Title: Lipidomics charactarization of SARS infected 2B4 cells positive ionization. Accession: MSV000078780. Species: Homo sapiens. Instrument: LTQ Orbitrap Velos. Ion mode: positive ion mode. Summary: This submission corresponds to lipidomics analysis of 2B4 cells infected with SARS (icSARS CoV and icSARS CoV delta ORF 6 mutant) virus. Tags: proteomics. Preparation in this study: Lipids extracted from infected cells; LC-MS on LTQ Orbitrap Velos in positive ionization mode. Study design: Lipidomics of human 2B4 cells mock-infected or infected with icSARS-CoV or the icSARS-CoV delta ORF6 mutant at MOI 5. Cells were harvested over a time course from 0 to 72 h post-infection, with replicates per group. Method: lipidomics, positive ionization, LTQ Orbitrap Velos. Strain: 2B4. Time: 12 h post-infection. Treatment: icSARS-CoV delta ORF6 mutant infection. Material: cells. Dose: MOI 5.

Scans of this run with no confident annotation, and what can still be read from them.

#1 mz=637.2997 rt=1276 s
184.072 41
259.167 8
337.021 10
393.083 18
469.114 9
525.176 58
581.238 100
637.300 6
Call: Losses from the precursor: C4H8 to 581.238. Tentative formulas, best first: C27H50NaO15+ 0.10. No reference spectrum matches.

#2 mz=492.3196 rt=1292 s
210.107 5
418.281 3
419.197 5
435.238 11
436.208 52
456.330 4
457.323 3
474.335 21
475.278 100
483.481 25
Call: The ion is C28H47NO4P+. This ion alone may not settle the call. Some main peaks are unassigned, so the spectrum may be mixed.

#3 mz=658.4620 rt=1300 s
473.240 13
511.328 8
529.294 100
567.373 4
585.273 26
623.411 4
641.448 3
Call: The ion is C39H64NO7+. A better scan would help confirm this. Some main peaks are unassigned, so the spectrum may be mixed.

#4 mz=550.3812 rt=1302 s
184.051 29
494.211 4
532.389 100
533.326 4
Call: Ion formula probably C28H57NO7P+. Some main peaks are unassigned, so the spectrum may be mixed.

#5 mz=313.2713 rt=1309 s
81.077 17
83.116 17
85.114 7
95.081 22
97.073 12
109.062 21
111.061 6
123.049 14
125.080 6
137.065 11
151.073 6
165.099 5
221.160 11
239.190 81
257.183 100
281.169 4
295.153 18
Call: Ion formula probably C19H37O3+. A better scan would help confirm this. Some main peaks are unassigned, so the spectrum may be mixed.

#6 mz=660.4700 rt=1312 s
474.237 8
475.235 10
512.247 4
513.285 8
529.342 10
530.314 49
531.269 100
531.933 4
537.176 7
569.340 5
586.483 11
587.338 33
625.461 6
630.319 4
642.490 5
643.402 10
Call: Ion formula probably C39H64NO7+. What was isolated is the M+2 isotope of that ion.

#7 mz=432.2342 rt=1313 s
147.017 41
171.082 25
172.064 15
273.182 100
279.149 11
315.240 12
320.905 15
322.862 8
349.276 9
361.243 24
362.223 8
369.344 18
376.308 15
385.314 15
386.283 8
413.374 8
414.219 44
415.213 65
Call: Ion formula probably C24H34NO6+.

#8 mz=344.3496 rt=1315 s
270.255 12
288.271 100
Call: The ion is C21H46NO2+. A better scan would help confirm this. Some main peaks are unassigned, so the spectrum may be mixed.

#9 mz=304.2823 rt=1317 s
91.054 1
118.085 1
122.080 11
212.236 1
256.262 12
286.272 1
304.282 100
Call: Tentatively N,N-bis(2-hydroxyethyl)tridecan-1-amine oxide, CCCCCCCCCCCCC[N+]([O-])(CCO)CCO or a related isomer (C17H37NO3, [M+H]+). Class: Organonitrogen compounds. (p = 0.52).
Structure candidates for C17H37NO3 [M+H]+, most likely first: N,N-bis(2-hydroxyethyl)tridecan-1-amine oxide, CCCCCCCCCCCCC[N+]([O-])(CCO)CCO: 39%; other: 61%
Annotated peaks: m/z 91.054 C7H7+; m/z 118.085 C5H12NO2+; m/z 122.080 C4H12NO3+; m/z 212.236 C14H30N+ loss of C3H8O3; m/z 256.262 C16H34NO+ loss of CH4O2; m/z 286.272 C17H36NO2+ loss of H2O; m/z 304.282 precursor

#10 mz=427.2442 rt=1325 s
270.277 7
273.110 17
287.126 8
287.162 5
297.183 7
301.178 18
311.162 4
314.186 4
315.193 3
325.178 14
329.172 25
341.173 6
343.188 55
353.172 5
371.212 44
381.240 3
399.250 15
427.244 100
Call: Ion C26H35O5+, likely [M+H]+ of C26H34O5; structure open. (p = 0.88).
Annotated peaks: m/z 273.110 C16H17O4+; m/z 287.126 C17H19O4+; m/z 287.162 C18H23O3+; m/z 297.183 C20H25O2+; m/z 301.178 C19H25O3+; m/z 311.162 C20H23O3+; m/z 315.193 C20H27O3+; m/z 325.178 C21H25O3+; m/z 329.172 C20H25O4+ loss of C6H10O; m/z 341.173 C21H25O4+ loss of C5H10O; m/z 343.188 C21H27O4+ loss of C5H8O; m/z 353.172 C22H25O4+ loss of C4H10O; m/z 381.240 C25H33O3+ loss of CH2O2; m/z 399.250 C25H35O4+ loss of CO; m/z 427.244 precursor

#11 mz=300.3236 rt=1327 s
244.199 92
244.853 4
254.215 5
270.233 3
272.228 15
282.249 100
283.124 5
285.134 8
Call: The ion is C19H42NO+. A better scan would help confirm this.

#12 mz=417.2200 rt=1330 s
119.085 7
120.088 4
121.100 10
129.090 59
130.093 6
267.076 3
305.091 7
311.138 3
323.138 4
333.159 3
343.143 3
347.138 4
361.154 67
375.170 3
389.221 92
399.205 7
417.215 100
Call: Low-mass fragments fit 121.100 C9H13+, 119.085 C9H11+. Formula: undetermined. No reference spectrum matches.

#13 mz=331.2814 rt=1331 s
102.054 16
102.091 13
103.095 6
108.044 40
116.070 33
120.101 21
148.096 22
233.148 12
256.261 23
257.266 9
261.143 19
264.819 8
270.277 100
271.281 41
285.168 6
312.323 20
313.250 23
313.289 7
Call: Ion formula probably C19H39O4+. A better scan would help confirm this.

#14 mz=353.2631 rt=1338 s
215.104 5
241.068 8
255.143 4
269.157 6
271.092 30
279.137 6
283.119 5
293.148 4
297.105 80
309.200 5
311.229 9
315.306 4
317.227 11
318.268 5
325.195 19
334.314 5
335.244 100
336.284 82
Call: Ion formula probably C19H38NaO4+. This ion alone may not settle the call. Some main peaks are unassigned, so the spectrum may be mixed.

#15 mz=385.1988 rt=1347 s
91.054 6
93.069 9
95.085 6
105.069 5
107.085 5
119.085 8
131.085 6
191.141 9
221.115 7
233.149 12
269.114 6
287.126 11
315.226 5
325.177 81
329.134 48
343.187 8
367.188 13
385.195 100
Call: Losses from the precursor: H2O to 367.188, C2H4O2 to 325.177. Low-mass fragments fit 131.085 C10H11+, 119.085 C9H11+, 107.085 C8H11+, 105.069 C8H9+, 95.085 C7H11+, 93.069 C7H9+, 91.054 C7H7+. Formula: undetermined. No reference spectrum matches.

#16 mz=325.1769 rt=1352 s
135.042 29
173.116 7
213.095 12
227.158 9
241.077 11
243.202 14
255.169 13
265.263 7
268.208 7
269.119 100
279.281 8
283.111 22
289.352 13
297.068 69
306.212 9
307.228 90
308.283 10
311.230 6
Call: Ion formula probably C21H25O3+. A better scan would help confirm this.

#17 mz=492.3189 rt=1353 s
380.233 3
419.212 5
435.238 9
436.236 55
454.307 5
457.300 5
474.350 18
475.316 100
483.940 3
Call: Ion formula probably C28H47NO4P+. This ion alone may not settle the call. (p = 0.89).
Annotated peaks: m/z 454.307 C25H45NO4P+ loss of C3H2; m/z 475.316 C28H46NO3P+•

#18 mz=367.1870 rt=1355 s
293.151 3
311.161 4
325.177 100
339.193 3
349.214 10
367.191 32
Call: Ion formula probably C23H27O4+. (p = 0.79).
Annotated peaks: m/z 325.177 C21H25O3+ loss of C2H2O; m/z 367.191 precursor

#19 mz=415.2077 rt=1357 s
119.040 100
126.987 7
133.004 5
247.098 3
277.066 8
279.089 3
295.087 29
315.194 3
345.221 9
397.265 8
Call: Ion formula probably C24H31O6+. A better scan would help confirm this. Some main peaks are unassigned, so the spectrum may be mixed.

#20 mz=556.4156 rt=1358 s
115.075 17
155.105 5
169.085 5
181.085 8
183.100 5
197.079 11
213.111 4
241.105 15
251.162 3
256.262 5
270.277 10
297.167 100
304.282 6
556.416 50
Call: Ion formula probably C31H58NO7+. (p = 0.64).
Annotated peaks: m/z 115.075 C6H11O2+; m/z 155.105 C9H15O2+; m/z 169.085 C9H13O3+; m/z 181.085 C10H13O3+; m/z 183.100 C10H15O3+; m/z 197.079 C10H13O4+; m/z 213.111 C11H17O4+; m/z 241.105 C12H17O5+; m/z 256.262 C16H34NO+; m/z 270.277 C17H36NO+; m/z 297.167 C16H25O5+; m/z 304.282 C17H38NO3+; m/z 556.416 precursor

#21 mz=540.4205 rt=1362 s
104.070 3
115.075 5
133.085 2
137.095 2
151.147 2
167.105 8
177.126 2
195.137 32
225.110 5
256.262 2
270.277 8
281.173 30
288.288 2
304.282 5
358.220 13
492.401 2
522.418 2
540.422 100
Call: Ion formula probably C31H58NO6+. (p = 0.88).
Annotated peaks: m/z 104.070 C4H10NO2+; m/z 115.075 C6H11O2+; m/z 137.095 C9H13O+; m/z 151.147 C11H19+; m/z 167.105 C10H15O2+; m/z 177.126 C12H17O+; m/z 195.137 C12H19O2+; m/z 225.110 C12H17O4+; m/z 256.262 C16H34NO+; m/z 270.277 C17H36NO+; m/z 281.173 C16H25O4+; m/z 288.288 C17H38NO2+; m/z 304.282 C17H38NO3+; m/z 358.220 C18H32NO6+; m/z 492.401 C30H54NO4+ loss of CH4O2; m/z 540.422 precursor

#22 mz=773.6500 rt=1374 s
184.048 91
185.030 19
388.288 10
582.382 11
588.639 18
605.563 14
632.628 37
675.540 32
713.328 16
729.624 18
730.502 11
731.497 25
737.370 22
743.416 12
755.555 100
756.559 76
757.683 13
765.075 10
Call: Ion formula probably C44H90N2O6P+. A better scan would help confirm this.

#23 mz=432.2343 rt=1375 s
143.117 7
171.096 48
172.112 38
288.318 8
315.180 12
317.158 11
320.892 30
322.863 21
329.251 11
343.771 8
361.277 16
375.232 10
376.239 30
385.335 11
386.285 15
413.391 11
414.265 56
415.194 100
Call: Low-mass fragments fit 172.112 C12H14N+, 143.117 C7H15N2O+. Formula: undetermined. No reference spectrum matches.

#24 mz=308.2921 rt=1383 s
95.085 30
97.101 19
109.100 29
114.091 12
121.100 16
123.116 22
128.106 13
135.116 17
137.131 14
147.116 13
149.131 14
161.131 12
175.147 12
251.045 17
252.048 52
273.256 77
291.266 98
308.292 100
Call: A weak lead: FA 20:2 amide, C20H37NO, [M+H]+. (p = 0.64).
Annotated peaks: m/z 95.085 C7H11+; m/z 97.101 C7H13+; m/z 109.100 C8H13+; m/z 114.091 C6H12NO+; m/z 121.100 C9H13+; m/z 123.116 C9H15+; m/z 128.106 C7H14NO+; m/z 135.116 C10H15+; m/z 137.131 C10H17+; m/z 147.116 C11H15+; m/z 149.131 C11H17+; m/z 161.131 C12H17+; m/z 273.256 C20H33+ loss of H2O + NH3; m/z 291.266 C20H35O+ loss of NH3; m/z 308.292 precursor

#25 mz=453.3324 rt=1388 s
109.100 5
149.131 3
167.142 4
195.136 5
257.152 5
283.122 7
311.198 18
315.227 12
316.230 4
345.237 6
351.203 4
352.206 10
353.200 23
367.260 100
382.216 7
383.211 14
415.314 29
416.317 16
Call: Ion formula probably C30H45O3+. (p = 0.78).
Annotated peaks: m/z 109.100 C8H13+; m/z 195.136 C12H19O2+; m/z 257.152 C17H21O2+; m/z 311.198 C21H27O2+; m/z 367.260 C25H35O2+ loss of C5H10O
